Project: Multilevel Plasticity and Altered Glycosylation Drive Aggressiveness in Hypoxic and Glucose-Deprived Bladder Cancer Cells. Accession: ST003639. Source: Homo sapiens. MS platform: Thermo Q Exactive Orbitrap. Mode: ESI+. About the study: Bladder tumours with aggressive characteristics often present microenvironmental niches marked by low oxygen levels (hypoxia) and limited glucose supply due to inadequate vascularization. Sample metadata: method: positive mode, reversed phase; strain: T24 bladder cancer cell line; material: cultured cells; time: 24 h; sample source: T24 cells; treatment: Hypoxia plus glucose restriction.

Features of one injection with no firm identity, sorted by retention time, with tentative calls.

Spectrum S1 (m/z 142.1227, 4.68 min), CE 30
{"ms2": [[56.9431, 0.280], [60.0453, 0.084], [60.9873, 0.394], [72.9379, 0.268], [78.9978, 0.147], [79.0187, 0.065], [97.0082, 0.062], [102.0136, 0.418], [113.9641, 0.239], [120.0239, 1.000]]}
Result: Tentative composition C8H16NO+. The call may need more than this one scan. Some main peaks are unassigned, so the spectrum may be mixed. The spectrum may be mixed.

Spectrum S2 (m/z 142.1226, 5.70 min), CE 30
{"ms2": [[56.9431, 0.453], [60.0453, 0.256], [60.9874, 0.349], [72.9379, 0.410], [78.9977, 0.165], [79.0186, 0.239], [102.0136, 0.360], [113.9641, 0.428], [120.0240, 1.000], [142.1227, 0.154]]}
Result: Small ions: 60.0453 C2H6NO+. Formula: undetermined. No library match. The spectrum may be mixed.

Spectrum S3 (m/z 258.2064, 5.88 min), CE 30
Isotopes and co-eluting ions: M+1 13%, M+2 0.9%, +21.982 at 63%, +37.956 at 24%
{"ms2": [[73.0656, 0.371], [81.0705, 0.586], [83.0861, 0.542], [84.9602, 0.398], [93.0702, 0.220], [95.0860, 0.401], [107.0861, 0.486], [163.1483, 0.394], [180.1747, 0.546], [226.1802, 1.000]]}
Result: Ion C14H28NO3+, likely [M+H]+ of C14H27NO3; structure open. Confidence 0.95.
Fragment ions: 73.0656 C4H9O+; 81.0705 C6H9+; 83.0861 C6H11+; 93.0702 C7H9+; 95.0860 C7H11+; 107.0861 C8H11+; 163.1483 C12H19+ (loss of C2H9NO3); 180.1747 C12H22N+ (loss of C2H6O3)

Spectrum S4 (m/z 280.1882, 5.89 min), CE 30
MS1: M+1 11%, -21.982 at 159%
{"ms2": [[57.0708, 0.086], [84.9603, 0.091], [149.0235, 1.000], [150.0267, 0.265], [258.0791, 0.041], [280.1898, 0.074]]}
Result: Composition C14H27NNaO3+; not identified further. This ion alone may not settle the call.

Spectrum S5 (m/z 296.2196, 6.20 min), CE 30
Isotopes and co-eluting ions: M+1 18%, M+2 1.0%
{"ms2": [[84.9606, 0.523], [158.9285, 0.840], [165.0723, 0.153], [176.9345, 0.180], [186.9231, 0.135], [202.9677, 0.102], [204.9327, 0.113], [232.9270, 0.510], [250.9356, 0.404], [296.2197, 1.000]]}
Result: Likely inorganic or metal-containing ion. Confidence 0.80.

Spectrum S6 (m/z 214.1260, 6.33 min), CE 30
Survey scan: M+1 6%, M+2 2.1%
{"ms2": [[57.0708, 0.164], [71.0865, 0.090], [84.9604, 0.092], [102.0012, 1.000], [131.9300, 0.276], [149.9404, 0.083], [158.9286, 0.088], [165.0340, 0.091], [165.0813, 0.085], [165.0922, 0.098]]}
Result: C11H19NOS, seen as [M+H]+; assigned to Octhilinone, CCCCCCCCn1sccc1=O. This scan alone may not settle the call. Confidence 0.90.
Fragment ions: 57.0708 C4H9+; 71.0865 C5H11+; 102.0012 C3H4NOS+
Possible structures for C11H19NOS [M+H]+ (probability): Octhilinone, CCCCCCCCn1sccc1=O: 90%; other: 10%

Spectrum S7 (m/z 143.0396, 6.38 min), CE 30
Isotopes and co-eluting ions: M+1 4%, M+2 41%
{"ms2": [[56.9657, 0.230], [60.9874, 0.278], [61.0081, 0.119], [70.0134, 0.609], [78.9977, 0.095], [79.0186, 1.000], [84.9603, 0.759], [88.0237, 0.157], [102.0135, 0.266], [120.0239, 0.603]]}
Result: Formula: undetermined. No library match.

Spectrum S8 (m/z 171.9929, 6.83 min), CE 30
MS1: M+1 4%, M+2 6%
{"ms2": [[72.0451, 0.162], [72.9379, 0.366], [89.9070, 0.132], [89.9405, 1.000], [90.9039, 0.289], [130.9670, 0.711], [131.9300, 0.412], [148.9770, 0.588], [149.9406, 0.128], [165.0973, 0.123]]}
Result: Likely inorganic or metal-containing ion. Confidence 0.80.

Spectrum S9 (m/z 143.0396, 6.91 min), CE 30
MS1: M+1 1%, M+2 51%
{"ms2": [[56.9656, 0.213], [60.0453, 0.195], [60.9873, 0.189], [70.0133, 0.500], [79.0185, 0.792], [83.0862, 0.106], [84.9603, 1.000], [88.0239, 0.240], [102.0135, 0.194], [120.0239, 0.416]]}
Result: Formula: undetermined. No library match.

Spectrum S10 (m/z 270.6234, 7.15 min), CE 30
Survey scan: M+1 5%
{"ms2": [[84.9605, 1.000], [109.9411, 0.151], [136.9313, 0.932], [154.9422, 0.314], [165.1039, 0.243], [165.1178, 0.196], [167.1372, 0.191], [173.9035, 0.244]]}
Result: Likely multiply charged ion. This ion alone may not settle the call. Confidence 0.90.

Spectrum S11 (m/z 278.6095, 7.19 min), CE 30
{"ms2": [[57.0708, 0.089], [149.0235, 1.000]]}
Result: Likely multiply charged ion. This ion alone may not settle the call. Confidence 0.90. The spectrum may be mixed.

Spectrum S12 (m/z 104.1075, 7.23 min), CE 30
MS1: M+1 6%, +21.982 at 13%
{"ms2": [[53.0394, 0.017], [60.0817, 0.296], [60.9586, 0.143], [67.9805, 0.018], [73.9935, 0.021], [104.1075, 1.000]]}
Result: Small ions: 60.0817 C3H10N+. Formula: undetermined. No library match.

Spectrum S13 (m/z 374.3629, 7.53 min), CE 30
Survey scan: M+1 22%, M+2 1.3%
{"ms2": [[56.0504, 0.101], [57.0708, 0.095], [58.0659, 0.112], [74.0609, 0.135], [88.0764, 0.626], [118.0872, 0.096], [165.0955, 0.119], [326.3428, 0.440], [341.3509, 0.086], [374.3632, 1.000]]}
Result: Tentatively N,N-bis(2-hydroxyethyl)octadecan-1-amine oxide, CCCCCCCCCCCCCCCCCC[N+]([O-])(CCO)CCO or a related isomer (C22H47NO3, [M+H]+). Likely class: Organonitrogen compounds. Confidence 0.56.
Fragment ions: 56.0504 C3H6N+; 57.0708 C4H9+; 58.0659 C3H8N+; 74.0609 C3H8NO+; 88.0764 C4H10NO+; 118.0872 C5H12NO2+; 326.3428 C21H44NO+ (loss of CH4O2); 374.3632 C22H48NO3+ precursor
Possible structures for C22H47NO3 [M+H]+ (probability): N,N-bis(2-hydroxyethyl)octadecan-1-amine oxide, CCCCCCCCCCCCCCCCCC[N+]([O-])(CCO)CCO: 56%; other: 44%

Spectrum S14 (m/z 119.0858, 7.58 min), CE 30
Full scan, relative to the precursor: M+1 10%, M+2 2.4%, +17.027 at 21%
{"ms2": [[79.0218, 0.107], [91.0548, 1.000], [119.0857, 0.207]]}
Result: Tentative composition C9H11+. Confidence 0.87.
Fragment ions: 91.0548 C7H7+ (loss of C2H4); 119.0857 C9H11+ precursor
Possible structures for C9H12O [M+H-H2O]+ (probability): 2-Phenyl-2-propanol, CC(C)(O)c1ccccc1: 30%; other: 70%

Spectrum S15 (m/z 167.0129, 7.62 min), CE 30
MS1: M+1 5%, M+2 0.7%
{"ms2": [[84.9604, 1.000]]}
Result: Likely inorganic or metal-containing ion. Confidence 0.80.

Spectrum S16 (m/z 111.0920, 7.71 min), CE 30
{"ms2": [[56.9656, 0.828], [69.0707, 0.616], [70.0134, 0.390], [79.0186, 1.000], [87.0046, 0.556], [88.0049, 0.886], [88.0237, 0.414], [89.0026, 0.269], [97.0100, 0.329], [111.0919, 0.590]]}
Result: Tentative composition C6H11N2+. Some main peaks are unassigned, so the spectrum may be mixed. The spectrum may be mixed.

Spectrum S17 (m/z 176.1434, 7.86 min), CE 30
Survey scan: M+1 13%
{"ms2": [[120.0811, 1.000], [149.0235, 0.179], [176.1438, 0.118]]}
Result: Composition C12H18N+; not identified further. This scan alone may not settle the call. Confidence 0.98.
Fragment ions: 120.0811 C8H10N+ (loss of C4H8); 176.1438 C12H18N+ precursor

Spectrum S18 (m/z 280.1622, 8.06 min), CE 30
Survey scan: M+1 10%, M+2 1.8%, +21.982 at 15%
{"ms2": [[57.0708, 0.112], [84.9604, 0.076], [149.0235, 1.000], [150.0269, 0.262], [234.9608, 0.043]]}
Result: Tentatively Dibutyl phthalate, CCCCOC(=O)c1ccccc1C(=O)OCCCC or a related isomer (C16H22O4, [M+H]+). Likely class: Benzene and substituted derivatives. What was isolated is the M+1 isotope of that ion. Confidence 0.63.

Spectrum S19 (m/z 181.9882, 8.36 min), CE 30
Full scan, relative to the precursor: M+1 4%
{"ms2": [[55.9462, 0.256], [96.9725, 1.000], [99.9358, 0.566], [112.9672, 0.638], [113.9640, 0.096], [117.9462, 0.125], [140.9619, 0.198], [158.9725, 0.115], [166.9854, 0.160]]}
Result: Likely inorganic or metal-containing ion. Confidence 0.80.

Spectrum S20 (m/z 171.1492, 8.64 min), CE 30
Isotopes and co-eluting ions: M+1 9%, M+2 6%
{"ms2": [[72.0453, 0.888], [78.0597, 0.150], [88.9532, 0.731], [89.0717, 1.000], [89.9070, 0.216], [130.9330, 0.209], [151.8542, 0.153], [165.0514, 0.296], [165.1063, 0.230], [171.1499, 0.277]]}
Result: Tentative composition C9H19N2O+.

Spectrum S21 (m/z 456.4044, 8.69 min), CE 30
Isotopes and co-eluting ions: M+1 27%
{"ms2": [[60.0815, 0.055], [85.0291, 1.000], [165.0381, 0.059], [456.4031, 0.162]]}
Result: Tentative composition C27H54NO4+. Likely class: Fatty Acyls. Confidence 0.86.
Fragment ions: 60.0815 C3H10N+; 85.0291 C4H5O2+; 456.4031 C27H54NO4+ precursor

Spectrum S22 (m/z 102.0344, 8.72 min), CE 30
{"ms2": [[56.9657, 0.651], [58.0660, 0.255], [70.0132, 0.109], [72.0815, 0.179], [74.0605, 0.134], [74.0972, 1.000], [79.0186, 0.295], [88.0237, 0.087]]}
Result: Formula: undetermined. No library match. The spectrum may be mixed.

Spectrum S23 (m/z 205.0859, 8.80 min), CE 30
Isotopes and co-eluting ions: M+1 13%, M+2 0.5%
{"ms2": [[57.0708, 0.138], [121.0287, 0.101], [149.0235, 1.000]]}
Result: [M+H-H2O]+ of C12H14O4; probably Monobutyl phthalate, CCCCOC(=O)c1ccccc1C(=O)O or a near isomer. Likely class: Benzene and substituted derivatives. Confidence 0.86.
Fragment ions: 57.0708 C4H9+; 121.0287 C7H5O2+ (loss of C5H8O); 149.0235 C8H5O3+ (loss of C4H8)
Possible structures for C12H14O4 [M+H-H2O]+ (probability): Monobutyl phthalate, CCCCOC(=O)c1ccccc1C(=O)O: 48%; other: 52%

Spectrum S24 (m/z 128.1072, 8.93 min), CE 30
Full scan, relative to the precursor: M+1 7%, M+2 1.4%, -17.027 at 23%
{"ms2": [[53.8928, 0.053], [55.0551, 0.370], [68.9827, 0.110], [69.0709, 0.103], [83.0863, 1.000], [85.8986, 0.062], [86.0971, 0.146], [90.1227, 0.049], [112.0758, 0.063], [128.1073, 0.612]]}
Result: Tentatively N-Cyclohexylformamide, O=CNC1CCCCC1 (C7H13NO, [M+H]+). Confidence 0.54.
Fragment ions: 55.0551 C4H7+ (loss of C3H7NO); 69.0709 C5H9+ (loss of C2H5NO); 83.0863 C6H11+ (loss of CH3NO); 86.0971 C5H12N+ (loss of C2H2O); 112.0758 C6H10NO+ (loss of CH4); 128.1073 C7H14NO+ precursor
Possible structures for C7H13NO [M+H]+ (probability): N-Cyclohexylformamide, O=CNC1CCCCC1: 54%; Cyclohexanecarboxamide, NC(=O)C1CCCCC1: 4%; other: 42%

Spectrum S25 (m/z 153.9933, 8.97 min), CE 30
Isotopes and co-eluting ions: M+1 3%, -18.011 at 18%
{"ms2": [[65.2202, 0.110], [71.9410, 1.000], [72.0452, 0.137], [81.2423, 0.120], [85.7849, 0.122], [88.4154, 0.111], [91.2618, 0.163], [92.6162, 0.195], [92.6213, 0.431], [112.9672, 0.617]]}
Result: Likely inorganic or metal-containing ion. This scan alone may not settle the call. Confidence 0.78.

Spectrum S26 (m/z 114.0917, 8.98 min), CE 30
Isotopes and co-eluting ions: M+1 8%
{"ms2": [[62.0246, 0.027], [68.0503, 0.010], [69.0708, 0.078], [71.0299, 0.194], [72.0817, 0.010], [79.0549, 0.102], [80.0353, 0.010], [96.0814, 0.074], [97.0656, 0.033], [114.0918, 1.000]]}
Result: Composition C6H12NO+; not identified further. Confidence 1.00.
Fragment ions: 68.0503 C4H6N+ (loss of C2H6O); 69.0708 C5H9+ (loss of CH3NO); 72.0817 C4H10N+ (loss of C2H2O); 79.0549 C6H7+ (loss of H2O + NH3); 96.0814 C6H10N+ (loss of H2O); 97.0656 C6H9O+ (loss of NH3); 114.0918 C6H12NO+ precursor

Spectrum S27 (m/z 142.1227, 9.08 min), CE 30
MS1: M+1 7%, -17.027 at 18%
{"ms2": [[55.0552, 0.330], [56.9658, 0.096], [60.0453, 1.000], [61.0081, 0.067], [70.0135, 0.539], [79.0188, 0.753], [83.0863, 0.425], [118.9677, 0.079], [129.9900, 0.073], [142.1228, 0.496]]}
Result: Tentatively N-Cyclohexylacetamide, CC(=O)NC1CCCCC1 (C8H15NO, [M+H]+). Confidence 0.62.
Fragment ions: 55.0552 C4H7+ (loss of C4H9NO); 60.0453 C2H6NO+ (loss of C6H10); 83.0863 C6H11+ (loss of C2H5NO); 142.1228 C8H16NO+ precursor
Possible structures for C8H15NO [M+H]+ (probability): N-Cyclohexylacetamide, CC(=O)NC1CCCCC1: 62%; other: 38%

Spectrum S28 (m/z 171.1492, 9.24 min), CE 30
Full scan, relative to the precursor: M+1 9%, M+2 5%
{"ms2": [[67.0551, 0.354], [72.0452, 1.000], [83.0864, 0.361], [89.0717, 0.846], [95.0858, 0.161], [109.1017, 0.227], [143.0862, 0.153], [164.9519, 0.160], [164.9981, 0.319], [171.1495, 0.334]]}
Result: Tentatively 3-Cyclohexyl-1,1-dimethylurea, CN(C)C(=O)NC1CCCCC1 or a related isomer (C9H18N2O, [M+H]+). Confidence 0.54.
Fragment ions: 67.0551 C5H7+; 72.0452 C3H6NO+ (loss of C6H13N); 83.0864 C6H11+ (loss of C3H8N2O); 89.0717 C3H9N2O+ (loss of C6H10); 95.0858 C7H11+ (loss of C2H8N2O); 109.1017 C8H13+ (loss of CH6N2O); 171.1495 C9H19N2O+ precursor
Possible structures for C9H18N2O [M+H]+ (probability): 3-Cyclohexyl-1,1-dimethylurea, CN(C)C(=O)NC1CCCCC1: 31%; other: 69%

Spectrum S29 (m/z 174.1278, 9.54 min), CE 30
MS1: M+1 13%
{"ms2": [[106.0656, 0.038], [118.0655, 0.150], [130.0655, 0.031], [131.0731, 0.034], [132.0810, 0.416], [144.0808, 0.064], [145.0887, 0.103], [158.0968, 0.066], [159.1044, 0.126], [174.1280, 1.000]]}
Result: [M+H]+ of C12H15N, probably 2,2,4-Trimethyl-1,2-dihydroquinoline, CC1=CC(C)(C)Nc2ccccc21. Likely class: Quinolines and derivatives. Confidence 0.88.
Fragment ions: 106.0656 C7H8N+ (loss of C5H8); 118.0655 C8H8N+ (loss of C4H8); 130.0655 C9H8N+ (loss of C3H8); 132.0810 C9H10N+ (loss of C3H6); 144.0808 C10H10N+ (loss of C2H6); 145.0887 C10H11N+•; 158.0968 C11H12N+ (loss of CH4); 159.1044 C11H13N+•; 174.1280 C12H16N+ precursor
Possible structures for C12H15N [M+H]+ (probability): 2,2,4-Trimethyl-1,2-dihydroquinoline, CC1=CC(C)(C)Nc2ccccc21: 88%; other: 12%

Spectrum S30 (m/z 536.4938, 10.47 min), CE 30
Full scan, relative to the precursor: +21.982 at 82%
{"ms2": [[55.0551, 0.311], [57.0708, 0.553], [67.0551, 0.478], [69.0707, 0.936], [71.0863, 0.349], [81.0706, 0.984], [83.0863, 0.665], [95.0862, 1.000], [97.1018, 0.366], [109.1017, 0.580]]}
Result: Small ions: 109.1017 C8H13+, 97.1018 C7H13+, 95.0862 C7H11+, 83.0863 C6H11+, 81.0706 C6H9+, 71.0863 C5H11+, 69.0707 C5H9+, 67.0551 C5H7+, 57.0708 C4H9+, 55.0551 C4H7+. Formula: undetermined. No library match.
